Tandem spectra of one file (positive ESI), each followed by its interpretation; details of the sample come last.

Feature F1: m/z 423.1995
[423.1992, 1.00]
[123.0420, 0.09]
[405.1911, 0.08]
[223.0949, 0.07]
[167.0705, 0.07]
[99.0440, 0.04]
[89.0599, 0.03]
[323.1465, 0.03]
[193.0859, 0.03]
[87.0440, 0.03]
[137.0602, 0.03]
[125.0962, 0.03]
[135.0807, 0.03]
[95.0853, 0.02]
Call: Low-mass fragments fit 135.0807 C9H11O+, 125.0962 C8H13O+, 95.0853 C7H11+, 89.0599 C4H9O2+, 87.0440 C4H7O2+. Often a marker: 89.0599 (polyethylene glycol unit); isomers are possible. It comes off at 3.2 min.

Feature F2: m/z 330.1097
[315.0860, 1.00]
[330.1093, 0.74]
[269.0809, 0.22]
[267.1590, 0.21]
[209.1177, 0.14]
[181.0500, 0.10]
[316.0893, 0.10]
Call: Likely metal adduct ion. Estimated probability 0.59. It comes off at 3.2 min.

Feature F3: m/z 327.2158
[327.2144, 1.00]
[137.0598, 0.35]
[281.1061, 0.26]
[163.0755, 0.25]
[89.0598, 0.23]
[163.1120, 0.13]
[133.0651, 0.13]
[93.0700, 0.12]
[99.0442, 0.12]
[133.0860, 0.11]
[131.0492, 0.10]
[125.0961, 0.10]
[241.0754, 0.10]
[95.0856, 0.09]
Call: Low-mass fragments fit 163.1120 C11H15O+, 133.0860 C6H13O3+, 99.0442 C5H7O2+, 95.0856 C7H11+, 93.0700 C7H9+, 89.0598 C4H9O2+. Often a marker: 133.0860 (polyethylene glycol unit), 89.0598 (polyethylene glycol unit); isomers are possible. It comes off at 3.2 min.

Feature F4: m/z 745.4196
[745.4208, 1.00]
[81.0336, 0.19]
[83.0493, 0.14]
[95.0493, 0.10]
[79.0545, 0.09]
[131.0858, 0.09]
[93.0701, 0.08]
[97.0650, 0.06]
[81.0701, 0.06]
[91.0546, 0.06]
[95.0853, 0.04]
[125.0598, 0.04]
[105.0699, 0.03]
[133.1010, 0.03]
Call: [M+Na]+ of C32H66O17, probably HO-PEG16-OH, OCCOCCOCCOCCOCCOCCOCCOCCOCCOCCOCCOCCOCCOCCOCCOCCO. Another ion of the same compound would help confirm this. Estimated probability 0.78. It comes off at 3.2 min.

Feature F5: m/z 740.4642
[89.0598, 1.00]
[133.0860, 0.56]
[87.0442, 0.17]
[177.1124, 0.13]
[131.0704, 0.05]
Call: [M+NH4]+ of C32H66O17, probably HO-PEG16-OH, OCCOCCOCCOCCOCCOCCOCCOCCOCCOCCOCCOCCOCCOCCOCCOCCO. Estimated probability 0.84. It comes off at 3.2 min.
Chance of each structure for C32H66O17 [M+NH4]+: HO-PEG16-OH, OCCOCCOCCOCCOCCOCCOCCOCCOCCOCCOCCOCCOCCOCCOCCOCCO (84%); other (16%)

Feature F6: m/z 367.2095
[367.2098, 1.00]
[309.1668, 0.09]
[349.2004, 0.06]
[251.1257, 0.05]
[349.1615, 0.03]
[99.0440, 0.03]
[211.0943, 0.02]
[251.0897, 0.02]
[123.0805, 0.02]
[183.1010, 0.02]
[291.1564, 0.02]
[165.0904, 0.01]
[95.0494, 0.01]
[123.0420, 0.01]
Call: Neutral losses: H2O to 349.2004. C18H32NaO6+; most likely C18H32O6 as [M+Na]+. No structure assigned. Estimated probability 0.89. It comes off at 3.2 min.

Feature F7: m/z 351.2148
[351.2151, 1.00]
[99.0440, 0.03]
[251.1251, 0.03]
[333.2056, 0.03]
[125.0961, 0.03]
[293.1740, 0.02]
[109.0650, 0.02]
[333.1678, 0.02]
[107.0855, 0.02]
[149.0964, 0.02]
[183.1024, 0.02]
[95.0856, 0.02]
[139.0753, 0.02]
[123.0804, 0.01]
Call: Neutral losses: H2O to 333.2056. The ion is C20H31O5+. A better scan would help confirm this. Estimated probability 0.92. It comes off at 3.2 min.

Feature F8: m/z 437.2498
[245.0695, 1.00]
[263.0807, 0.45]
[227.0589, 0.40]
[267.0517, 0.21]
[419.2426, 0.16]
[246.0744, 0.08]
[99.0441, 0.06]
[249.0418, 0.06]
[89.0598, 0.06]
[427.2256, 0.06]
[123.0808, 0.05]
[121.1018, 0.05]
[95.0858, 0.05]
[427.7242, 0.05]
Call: Low-mass fragments fit 123.0808 C8H11O+, 99.0441 C5H7O2+, 89.0598 C4H9O2+. It comes off at 3.2 min.

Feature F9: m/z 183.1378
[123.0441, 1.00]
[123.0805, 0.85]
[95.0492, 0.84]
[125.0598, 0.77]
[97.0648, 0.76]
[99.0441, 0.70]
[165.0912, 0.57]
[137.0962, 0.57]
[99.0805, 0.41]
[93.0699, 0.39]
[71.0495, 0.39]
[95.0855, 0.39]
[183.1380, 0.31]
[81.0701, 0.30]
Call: Neutral losses: C2H6O to 137.0962. The ion is C11H19O2+. Estimated probability 1.00. It comes off at 3.2 min.

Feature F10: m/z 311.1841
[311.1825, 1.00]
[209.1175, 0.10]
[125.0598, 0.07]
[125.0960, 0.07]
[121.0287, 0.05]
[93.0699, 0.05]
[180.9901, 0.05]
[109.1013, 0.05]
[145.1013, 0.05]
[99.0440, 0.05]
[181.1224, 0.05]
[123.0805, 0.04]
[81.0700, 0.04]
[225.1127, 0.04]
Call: Low-mass fragments fit 145.1013 C11H13+, 125.0598 C7H9O2+, 123.0805 C8H11O+, 109.1013 C8H13+, 93.0699 C7H9+, 81.0700 C6H9+. Tentative formulas, best first: C17H27O5+ 0.80. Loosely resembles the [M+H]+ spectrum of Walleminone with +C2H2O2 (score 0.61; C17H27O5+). It comes off at 3.3 min.

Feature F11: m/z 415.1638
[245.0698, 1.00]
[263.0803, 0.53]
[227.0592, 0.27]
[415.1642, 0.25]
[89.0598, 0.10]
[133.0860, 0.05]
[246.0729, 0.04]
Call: Low-mass fragments fit 89.0598 C4H9O2+. Tentative formulas, best first: C17H27N4O6S+ 0.11. It comes off at 3.3 min.

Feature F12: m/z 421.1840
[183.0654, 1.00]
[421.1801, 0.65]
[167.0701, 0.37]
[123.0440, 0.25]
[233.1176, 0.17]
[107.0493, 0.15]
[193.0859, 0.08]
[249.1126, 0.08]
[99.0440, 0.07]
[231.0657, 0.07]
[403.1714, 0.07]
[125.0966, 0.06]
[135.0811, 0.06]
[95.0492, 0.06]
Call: Low-mass fragments fit 135.0811 C9H11O+, 125.0966 C8H13O+, 107.0493 C7H7O+, 95.0492 C6H7O+. Tentative formulas, best first: C22H29O8+ 0.68. The first would be C22H28O8 as [M+H]+. It comes off at 3.3 min.

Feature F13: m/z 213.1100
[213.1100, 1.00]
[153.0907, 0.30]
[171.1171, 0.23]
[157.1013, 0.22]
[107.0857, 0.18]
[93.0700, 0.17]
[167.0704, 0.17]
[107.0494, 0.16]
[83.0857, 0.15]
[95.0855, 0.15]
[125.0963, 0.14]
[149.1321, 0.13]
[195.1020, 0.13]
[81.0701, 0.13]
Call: Likely inorganic or metal-containing ion. A better scan would help confirm this. Estimated probability 0.78. It comes off at 3.3 min.

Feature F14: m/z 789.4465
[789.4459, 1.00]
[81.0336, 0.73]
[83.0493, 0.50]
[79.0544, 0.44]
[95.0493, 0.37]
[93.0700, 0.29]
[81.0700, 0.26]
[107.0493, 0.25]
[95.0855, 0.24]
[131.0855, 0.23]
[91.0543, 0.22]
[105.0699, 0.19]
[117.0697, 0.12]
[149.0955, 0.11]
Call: [M+Na]+ of C34H70O18, probably HO-PEG17-OH, OCCOCCOCCOCCOCCOCCOCCOCCOCCOCCOCCOCCOCCOCCOCCOCCOCCO. Another ion of the same compound would help confirm this. Estimated probability 0.70. It comes off at 3.3 min.

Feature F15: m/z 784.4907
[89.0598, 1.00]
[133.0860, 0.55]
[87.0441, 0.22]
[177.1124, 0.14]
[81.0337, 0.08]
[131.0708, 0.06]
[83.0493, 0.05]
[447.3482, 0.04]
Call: [M+NH4]+ of C34H70O18, probably HO-PEG17-OH, OCCOCCOCCOCCOCCOCCOCCOCCOCCOCCOCCOCCOCCOCCOCCOCCOCCO. A better scan would help confirm this. Estimated probability 0.79. It comes off at 3.3 min.
Chance of each structure for C34H70O18 [M+NH4]+: HO-PEG17-OH, OCCOCCOCCOCCOCCOCCOCCOCCOCCOCCOCCOCCOCCOCCOCCOCCOCCO (79%); other (21%)

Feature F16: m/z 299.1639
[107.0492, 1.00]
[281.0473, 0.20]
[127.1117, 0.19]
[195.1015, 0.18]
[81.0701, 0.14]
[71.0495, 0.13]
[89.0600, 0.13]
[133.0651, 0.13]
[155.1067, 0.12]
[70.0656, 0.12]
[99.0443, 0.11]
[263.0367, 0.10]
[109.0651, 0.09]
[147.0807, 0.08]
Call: Low-mass fragments fit 155.1067 C9H15O2+, 109.0651 C7H9O+, 107.0492 C7H7O+, 99.0443 C5H7O2+, 89.0600 C4H9O2+, 81.0701 C6H9+, 71.0495 C4H7O+, 70.0656 C4H8N+. It comes off at 3.3 min.

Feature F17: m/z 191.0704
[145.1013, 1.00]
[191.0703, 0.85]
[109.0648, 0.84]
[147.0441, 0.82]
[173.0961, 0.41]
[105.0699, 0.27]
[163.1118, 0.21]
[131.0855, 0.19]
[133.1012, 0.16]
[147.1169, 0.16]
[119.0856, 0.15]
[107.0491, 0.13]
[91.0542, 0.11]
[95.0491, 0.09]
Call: Neutral losses: C3H2O3 to 105.0699. The ion is C11H11O3+. Estimated probability 1.00. It comes off at 3.3 min.

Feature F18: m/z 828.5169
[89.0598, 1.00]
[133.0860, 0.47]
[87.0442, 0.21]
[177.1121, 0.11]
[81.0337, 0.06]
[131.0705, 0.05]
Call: Tentatively OCCOCCOCCOCCOCCOCCOCCOCCOCCOCCOCCOCCOCCOCCOCCOCCOCCOCCO (C36H74O19, [M+NH4]+). Estimated probability 0.69. It comes off at 3.3 min.
Chance of each structure for C36H74O19 [M+NH4]+: OCCOCCOCCOCCOCCOCCOCCOCCOCCOCCOCCOCCOCCOCCOCCOCCOCCOCCO (69%); other (31%)

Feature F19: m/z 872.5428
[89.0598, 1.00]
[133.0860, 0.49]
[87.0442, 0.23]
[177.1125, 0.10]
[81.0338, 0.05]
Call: [M+NH4]+ of C38H78O20, probably OCCOCCOCCOCCOCCOCCOCCOCCOCCOCCOCCOCCOCCOCCOCCOCCOCCOCCOCCO. Estimated probability 0.73. It comes off at 3.4 min.
Chance of each structure for C38H78O20 [M+NH4]+: OCCOCCOCCOCCOCCOCCOCCOCCOCCOCCOCCOCCOCCOCCOCCOCCOCCOCCOCCO (73%); other (27%)

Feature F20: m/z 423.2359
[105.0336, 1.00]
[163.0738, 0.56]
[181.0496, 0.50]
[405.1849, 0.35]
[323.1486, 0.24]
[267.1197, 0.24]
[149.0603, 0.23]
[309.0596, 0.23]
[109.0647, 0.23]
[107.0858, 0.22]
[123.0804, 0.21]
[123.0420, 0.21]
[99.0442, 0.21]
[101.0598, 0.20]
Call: Low-mass fragments fit 107.0858 C8H11+, 101.0598 C5H9O2+, 99.0442 C5H7O2+. It comes off at 3.4 min.

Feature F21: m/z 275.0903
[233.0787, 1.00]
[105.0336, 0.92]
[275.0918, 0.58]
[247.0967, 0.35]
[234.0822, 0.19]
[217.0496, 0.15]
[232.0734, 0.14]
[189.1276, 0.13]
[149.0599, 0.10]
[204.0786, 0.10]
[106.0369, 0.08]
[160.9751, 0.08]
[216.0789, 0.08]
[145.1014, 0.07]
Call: Neutral losses: CO to 247.0967. Best ion formula, uncertain: C15H15O5+. A better scan would help confirm this. Estimated probability 0.79. It comes off at 3.4 min.

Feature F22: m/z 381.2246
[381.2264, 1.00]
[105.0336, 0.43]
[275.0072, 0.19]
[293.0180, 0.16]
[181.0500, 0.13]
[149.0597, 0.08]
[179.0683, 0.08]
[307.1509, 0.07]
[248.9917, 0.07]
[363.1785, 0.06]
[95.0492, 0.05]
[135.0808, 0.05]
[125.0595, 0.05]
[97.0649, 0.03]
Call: Low-mass fragments fit 135.0808 C9H11O+, 97.0649 C6H9O+, 95.0492 C6H7O+. It comes off at 3.4 min.

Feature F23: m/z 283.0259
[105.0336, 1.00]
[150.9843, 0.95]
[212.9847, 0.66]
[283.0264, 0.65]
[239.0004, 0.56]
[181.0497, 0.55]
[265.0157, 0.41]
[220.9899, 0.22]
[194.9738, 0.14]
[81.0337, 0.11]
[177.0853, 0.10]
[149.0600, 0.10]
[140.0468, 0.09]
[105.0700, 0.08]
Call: Neutral losses: H2O to 265.0157, C5H8O4 to 150.9843. Low-mass fragments fit 105.0700 C8H9+, 81.0337 C5H5O+. Tentative formulas, best first: C12H11O6S+ 0.54. The first would be C12H10O6S as [M+H]+. It comes off at 3.4 min.

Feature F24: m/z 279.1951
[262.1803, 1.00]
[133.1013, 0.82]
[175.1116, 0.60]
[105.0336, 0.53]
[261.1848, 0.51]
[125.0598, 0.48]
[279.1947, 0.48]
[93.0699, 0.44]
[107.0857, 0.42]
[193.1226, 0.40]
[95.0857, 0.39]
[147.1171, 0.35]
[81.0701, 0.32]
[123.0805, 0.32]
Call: Neutral losses: H2O to 261.1848. C17H27O3+; most likely C17H26O3 as [M+H]+. No structure assigned. Estimated probability 0.84. It comes off at 3.4 min.

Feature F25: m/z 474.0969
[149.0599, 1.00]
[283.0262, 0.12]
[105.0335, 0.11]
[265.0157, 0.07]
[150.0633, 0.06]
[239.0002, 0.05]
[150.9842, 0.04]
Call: Tentative formulas, best first: C21H20N3O8S+ 0.23. It comes off at 3.4 min.

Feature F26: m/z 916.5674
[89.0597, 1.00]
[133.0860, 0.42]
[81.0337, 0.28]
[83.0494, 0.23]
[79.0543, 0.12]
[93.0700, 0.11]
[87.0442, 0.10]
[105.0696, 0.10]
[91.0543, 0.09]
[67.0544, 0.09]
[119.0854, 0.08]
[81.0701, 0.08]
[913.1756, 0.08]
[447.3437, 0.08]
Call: [M+NH4]+ of C40H82O21, probably OCCOCCOCCOCCOCCOCCOCCOCCOCCOCCOCCOCCOCCOCCOCCOCCOCCOCCOCCOCCO. Likely class: Organooxygen compounds. A better scan would help confirm this. Estimated probability 0.72. It comes off at 3.5 min.
Chance of each structure for C40H82O21 [M+NH4]+: OCCOCCOCCOCCOCCOCCOCCOCCOCCOCCOCCOCCOCCOCCOCCOCCOCCOCCOCCOCCO (72%); other (28%)

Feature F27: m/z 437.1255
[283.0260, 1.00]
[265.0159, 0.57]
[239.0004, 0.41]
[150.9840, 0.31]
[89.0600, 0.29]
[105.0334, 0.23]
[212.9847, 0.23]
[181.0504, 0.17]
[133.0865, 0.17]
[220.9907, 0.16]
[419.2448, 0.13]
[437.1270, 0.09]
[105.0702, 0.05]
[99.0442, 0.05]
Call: Low-mass fragments fit 133.0865 C6H13O3+, 105.0702 C8H9+, 99.0442 C5H7O2+, 89.0600 C4H9O2+. Often a marker: 133.0865 (polyethylene glycol unit), 89.0600 (polyethylene glycol unit); isomers are possible. It comes off at 3.5 min.

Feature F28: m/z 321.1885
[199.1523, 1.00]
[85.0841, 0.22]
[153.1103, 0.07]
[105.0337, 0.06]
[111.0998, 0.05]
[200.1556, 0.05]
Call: Tentative formulas, best first: C19H29O2S+ 0.37. It comes off at 3.5 min.

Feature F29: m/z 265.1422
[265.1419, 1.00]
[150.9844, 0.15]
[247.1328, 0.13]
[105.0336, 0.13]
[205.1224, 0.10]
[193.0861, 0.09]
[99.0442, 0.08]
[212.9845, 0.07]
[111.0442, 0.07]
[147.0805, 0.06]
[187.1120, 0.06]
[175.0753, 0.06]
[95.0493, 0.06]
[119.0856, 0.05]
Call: Neutral losses: H2O to 247.1328, C2H4O2 to 205.1224, C6H10O4 to 119.0856. Low-mass fragments fit 119.0856 C9H11+, 111.0442 C6H7O2+, 99.0442 C5H7O2+, 95.0493 C6H7O+. It comes off at 3.5 min.

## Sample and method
MS platform: Q Exactive
Study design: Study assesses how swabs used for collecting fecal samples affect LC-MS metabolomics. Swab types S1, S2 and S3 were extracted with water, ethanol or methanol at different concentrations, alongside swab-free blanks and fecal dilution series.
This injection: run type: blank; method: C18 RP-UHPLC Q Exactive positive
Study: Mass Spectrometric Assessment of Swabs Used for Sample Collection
Tags: Swab, metabolomics, GNPS, feces
